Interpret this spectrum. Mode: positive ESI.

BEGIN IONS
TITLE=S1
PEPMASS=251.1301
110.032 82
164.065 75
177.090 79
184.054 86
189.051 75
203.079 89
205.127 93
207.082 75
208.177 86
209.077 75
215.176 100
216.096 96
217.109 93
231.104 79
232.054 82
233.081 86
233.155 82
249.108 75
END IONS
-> Best ion formula, uncertain: C14H19O4+. Possibly formed in the source. Eluted at 137 s.

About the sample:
Species: Homo sapiens
MS platform: maXis
Preparation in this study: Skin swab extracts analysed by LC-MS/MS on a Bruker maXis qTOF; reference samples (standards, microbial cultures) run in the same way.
Sample: material: skin swab
Dataset: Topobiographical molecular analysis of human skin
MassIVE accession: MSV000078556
